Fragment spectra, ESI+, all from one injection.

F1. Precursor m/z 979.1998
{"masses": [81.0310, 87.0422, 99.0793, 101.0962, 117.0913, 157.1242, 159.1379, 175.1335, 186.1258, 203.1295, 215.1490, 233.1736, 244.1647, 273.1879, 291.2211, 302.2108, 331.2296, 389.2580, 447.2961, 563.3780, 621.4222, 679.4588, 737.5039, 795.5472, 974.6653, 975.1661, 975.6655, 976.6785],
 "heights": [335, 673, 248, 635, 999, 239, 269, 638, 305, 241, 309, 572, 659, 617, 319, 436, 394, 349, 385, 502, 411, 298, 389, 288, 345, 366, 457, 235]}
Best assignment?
Fragments with one fitting formula: 117.0913 C6H13O2+, 101.0962 C6H13O+. Retention time: 602 s.

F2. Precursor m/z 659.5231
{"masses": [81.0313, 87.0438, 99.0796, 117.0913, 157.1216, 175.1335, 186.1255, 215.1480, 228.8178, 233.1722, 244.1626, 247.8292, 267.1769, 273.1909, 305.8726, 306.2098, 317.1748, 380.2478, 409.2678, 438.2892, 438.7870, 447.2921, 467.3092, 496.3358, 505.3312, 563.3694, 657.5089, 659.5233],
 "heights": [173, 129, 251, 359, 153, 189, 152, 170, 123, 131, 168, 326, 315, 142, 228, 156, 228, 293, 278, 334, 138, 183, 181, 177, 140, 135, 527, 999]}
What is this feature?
Ion formula probably C41H71O6+. Much of the strong signal is not assigned to this ion. Retention time: 604 s.

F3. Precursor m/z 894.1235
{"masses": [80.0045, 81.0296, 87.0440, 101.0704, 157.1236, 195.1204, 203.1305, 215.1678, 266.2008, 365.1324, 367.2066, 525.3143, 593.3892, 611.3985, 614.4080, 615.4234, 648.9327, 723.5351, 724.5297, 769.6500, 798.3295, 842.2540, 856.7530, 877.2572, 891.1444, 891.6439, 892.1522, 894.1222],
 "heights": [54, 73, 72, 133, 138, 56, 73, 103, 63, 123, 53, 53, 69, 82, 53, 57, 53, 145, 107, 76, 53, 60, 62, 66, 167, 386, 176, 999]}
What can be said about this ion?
Fragments with one fitting formula: 101.0704 C4H9N2O+, 87.0440 C4H7O2+. Retention time: 606 s.

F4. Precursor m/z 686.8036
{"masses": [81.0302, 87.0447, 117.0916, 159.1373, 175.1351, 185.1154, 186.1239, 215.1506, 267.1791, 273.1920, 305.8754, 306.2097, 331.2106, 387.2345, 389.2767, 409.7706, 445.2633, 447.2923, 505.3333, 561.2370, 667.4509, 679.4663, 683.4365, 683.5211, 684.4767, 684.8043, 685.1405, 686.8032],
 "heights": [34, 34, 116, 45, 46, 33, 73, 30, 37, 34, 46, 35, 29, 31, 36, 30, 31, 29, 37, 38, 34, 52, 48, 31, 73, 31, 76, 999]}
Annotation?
Fragments with one fitting formula: 117.0916 C6H13O2+, 87.0447 C4H7O2+. Retention time: 608 s.

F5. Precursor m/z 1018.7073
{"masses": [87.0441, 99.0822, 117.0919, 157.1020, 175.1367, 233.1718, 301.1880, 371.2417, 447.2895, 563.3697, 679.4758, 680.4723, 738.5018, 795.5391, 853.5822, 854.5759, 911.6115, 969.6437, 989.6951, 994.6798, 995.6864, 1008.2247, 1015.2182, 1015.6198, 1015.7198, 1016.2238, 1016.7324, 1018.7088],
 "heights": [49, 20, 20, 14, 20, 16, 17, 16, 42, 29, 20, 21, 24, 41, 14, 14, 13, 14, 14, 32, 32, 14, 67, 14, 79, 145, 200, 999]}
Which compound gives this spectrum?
Fragments with one fitting formula: 157.1020 C12H13+, 117.0919 C6H13O2+, 87.0441 C4H7O2+. Retention time: 610 s.

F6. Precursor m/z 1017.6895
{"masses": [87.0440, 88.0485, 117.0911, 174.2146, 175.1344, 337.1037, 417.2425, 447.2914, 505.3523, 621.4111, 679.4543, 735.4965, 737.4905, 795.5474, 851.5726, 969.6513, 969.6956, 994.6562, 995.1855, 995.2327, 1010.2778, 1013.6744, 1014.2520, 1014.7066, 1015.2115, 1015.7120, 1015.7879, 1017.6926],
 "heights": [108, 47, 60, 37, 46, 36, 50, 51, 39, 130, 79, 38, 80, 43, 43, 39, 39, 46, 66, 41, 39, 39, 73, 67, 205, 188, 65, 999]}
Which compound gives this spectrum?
Fragments with one fitting formula: 117.0911 C6H13O2+, 87.0440 C4H7O2+. Retention time: 611 s.

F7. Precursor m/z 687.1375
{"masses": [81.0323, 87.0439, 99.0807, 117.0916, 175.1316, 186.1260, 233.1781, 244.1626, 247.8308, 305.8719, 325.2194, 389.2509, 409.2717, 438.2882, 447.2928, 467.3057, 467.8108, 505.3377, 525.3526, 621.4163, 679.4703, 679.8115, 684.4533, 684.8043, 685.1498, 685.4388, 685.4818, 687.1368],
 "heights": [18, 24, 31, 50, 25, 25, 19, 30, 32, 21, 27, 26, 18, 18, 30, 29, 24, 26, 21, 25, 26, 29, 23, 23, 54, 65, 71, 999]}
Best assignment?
Fragments with one fitting formula: 117.0916 C6H13O2+, 99.0807 C6H11O+, 87.0439 C4H7O2+. Retention time: 612 s.

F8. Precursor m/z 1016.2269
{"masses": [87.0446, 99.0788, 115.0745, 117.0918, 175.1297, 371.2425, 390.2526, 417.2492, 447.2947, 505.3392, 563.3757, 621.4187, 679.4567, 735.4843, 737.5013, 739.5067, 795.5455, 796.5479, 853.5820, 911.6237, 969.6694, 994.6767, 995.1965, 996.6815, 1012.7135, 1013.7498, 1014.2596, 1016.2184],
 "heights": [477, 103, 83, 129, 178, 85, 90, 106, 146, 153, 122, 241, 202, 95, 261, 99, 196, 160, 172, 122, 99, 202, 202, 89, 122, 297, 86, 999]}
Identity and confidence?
Fragments with one fitting formula: 117.0918 C6H13O2+, 87.0446 C4H7O2+. Retention time: 613 s.

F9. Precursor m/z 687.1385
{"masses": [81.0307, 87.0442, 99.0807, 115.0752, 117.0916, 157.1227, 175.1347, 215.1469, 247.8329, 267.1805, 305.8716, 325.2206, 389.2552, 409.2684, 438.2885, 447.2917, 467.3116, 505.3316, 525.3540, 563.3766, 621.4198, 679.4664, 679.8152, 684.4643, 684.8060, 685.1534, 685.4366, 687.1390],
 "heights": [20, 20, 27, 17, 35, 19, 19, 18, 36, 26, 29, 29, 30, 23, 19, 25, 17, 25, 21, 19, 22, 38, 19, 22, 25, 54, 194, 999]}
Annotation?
Fragments with one fitting formula: 157.1227 C9H17O2+, 117.0916 C6H13O2+, 99.0807 C6H11O+, 87.0442 C4H7O2+. Retention time: 614 s.

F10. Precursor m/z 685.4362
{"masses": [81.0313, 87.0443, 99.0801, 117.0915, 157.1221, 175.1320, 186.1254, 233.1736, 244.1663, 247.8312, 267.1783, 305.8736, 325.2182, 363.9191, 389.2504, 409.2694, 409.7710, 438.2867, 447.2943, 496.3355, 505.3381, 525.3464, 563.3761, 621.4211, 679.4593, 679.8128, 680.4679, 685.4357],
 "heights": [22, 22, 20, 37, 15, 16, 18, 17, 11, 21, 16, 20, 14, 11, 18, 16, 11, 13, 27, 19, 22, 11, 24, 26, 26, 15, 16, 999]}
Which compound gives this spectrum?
Ion formula probably C42H63NaO4P+. This ion alone may not settle the call. Retention time: 615 s.

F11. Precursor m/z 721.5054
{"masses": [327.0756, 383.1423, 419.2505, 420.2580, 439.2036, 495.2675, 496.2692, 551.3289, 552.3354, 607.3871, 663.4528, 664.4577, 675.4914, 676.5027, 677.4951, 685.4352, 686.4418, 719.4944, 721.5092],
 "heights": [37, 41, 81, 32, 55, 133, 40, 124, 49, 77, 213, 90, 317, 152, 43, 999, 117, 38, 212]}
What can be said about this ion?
Ion formula probably C44H70N2O4P+. This ion alone may not settle the call. Retention time: 615 s.

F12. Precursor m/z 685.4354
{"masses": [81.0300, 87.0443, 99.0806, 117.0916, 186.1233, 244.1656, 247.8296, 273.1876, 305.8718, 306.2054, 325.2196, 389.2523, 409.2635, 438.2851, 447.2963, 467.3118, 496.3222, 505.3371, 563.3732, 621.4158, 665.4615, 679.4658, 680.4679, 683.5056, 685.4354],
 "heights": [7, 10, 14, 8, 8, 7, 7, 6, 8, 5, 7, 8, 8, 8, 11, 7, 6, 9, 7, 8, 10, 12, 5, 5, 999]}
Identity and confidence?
Ion formula probably C42H63NaO4P+. This ion alone may not settle the call. Retention time: 616 s.

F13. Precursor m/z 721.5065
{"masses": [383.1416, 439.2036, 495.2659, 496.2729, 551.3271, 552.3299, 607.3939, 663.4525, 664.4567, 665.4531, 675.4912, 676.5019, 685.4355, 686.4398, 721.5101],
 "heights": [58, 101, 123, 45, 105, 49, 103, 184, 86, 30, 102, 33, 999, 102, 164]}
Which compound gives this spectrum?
Ion formula probably C44H70N2O4P+. This ion alone may not settle the call. Much of the strong signal is not assigned to this ion. Retention time: 616 s.

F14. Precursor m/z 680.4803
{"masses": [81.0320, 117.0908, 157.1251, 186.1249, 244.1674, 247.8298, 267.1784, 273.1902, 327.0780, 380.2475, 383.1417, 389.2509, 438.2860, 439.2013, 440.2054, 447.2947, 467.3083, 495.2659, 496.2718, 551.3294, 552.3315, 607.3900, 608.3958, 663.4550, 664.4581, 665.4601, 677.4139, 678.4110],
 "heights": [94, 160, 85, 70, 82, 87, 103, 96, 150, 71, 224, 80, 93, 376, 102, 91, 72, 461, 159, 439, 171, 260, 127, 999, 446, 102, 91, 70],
 "annotation": ["", "", "", "", "", "", "", "", "C18H16O4P+", "", "C22H24O4P+", "", "", "C26H32O4P+", "", "", "", "C30H40O4P+", "", "C34H48O4P+", "", "C38H56O4P+ (loss of C4H11N)", "", "C42H64O4P+ (loss of NH3)", "", "", "", ""]}
What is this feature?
[M+NH4]+ of C42H63O4P, probably Tris(2,4-di-tert-butylphenyl)phosphate, CC(C)(C)c1ccc(OP(=O)(Oc2ccc(C(C)(C)C)cc2C(C)(C)C)Oc2ccc(C(C)(C)C)cc2C(C)(C)C)c(C(C)(C)C)c1. Class: Organic phosphoric acids and derivatives. Confidence 0.73. Retention time: 616 s.
Structure candidates for C42H63O4P [M+NH4]+, most likely first: 73% Tris(2,4-di-tert-butylphenyl)phosphate, CC(C)(C)c1ccc(OP(=O)(Oc2ccc(C(C)(C)C)cc2C(C)(C)C)Oc2ccc(C(C)(C)C)cc2C(C)(C)C)c(C(C)(C)C)c1; 27% something else

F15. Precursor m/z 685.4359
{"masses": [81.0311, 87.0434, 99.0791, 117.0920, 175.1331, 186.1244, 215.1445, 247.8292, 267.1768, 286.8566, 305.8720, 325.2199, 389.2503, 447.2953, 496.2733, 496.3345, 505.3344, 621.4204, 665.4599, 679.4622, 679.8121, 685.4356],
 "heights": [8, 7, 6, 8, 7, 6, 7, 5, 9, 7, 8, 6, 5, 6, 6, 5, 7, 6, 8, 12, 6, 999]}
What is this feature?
Ion formula probably C42H63NaO4P+. This ion alone may not settle the call. Retention time: 617 s.

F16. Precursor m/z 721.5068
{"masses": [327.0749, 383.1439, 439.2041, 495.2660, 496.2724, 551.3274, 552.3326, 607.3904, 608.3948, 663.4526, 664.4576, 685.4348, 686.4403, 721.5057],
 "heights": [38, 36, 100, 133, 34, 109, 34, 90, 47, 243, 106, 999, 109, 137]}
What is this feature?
Ion formula probably C44H70N2O4P+. This ion alone may not settle the call. Much of the strong signal is not assigned to this ion. Retention time: 617 s.

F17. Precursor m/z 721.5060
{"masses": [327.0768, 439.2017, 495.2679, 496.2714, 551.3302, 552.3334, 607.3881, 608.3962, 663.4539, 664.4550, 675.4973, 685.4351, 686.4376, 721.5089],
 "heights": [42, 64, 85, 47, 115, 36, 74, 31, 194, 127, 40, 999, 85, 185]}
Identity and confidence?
Ion formula probably C44H70N2O4P+. This ion alone may not settle the call. Much of the strong signal is not assigned to this ion. Retention time: 618 s.

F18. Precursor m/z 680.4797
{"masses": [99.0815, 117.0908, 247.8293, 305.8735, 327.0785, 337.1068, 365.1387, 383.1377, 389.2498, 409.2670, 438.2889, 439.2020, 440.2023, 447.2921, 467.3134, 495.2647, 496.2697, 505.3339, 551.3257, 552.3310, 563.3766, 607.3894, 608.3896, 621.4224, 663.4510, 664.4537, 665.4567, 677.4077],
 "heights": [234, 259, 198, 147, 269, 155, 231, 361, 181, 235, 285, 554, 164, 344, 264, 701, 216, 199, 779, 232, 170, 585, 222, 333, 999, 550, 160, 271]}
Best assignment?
Ion formula probably C42H67NO4P+. Retention time: 618 s.

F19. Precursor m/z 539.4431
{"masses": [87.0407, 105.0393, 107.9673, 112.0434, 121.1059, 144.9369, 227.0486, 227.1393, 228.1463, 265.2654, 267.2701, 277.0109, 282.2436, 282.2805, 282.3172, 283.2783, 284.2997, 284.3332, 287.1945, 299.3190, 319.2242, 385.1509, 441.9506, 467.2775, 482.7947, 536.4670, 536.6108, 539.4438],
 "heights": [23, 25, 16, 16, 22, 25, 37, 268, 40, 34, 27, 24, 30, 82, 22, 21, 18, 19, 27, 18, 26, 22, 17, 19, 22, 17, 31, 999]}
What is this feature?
Ranked ion formulas (unconfirmed): C31H59N2O5+ (score 0.22, explains 50%). Retention time: 619 s.

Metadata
Organism: Homo sapiens
Mass spectrometer: maXis
Sample metadata: material: feces
Data set: Danone fermentation study
MassIVE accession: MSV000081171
